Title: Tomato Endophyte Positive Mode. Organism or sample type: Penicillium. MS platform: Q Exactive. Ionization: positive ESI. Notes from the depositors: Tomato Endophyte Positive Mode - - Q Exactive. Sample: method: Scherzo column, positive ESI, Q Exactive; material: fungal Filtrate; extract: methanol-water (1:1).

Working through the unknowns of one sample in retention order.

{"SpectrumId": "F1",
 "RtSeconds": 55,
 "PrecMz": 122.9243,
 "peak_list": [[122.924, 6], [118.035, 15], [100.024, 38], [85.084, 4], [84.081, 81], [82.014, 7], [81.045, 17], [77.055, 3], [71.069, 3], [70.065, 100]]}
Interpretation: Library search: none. No formula scored well.

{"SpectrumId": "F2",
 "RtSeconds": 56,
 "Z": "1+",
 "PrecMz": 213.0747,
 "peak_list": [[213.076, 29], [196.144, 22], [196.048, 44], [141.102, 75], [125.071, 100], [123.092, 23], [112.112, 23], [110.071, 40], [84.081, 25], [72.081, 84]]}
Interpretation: Best ion formula, uncertain: C9H10N4NaO+. This scan alone may not settle the call.

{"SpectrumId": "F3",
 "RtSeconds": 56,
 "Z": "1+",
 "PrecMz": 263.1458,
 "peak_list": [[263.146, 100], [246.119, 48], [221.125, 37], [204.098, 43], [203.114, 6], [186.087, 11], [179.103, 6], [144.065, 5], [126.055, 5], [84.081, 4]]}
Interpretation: [M+H]+ of C8H18N6O4; best candidate, uncertain: Streptidine, NC(N)=NC1C(O)C(O)C(O)C(N=C(N)N)C1O. Likely class: Organooxygen compounds.
Possible structures for C8H18N6O4 [M+H]+ (probability): Streptidine, NC(N)=NC1C(O)C(O)C(O)C(N=C(N)N)C1O, p=53%; NN=CNC1C(O)C(O)C(O)C(N=C(N)N)C1O, p=5%; other, p=42%
Annotated peaks: 263.146: C8H19N6O4+ (precursor); 246.119: C8H16N5O4+ (loss of NH3); 221.125: C7H17N4O4+ (loss of CH2N2); 204.098: C7H14N3O4+ (loss of CH5N3); 203.114: C7H15N4O3+ (loss of CH4N2O); 186.087: C7H12N3O3+ (loss of CH7N3O); 179.103: C6H15N2O4+ (loss of C2H4N4); 84.081: C5H10N+
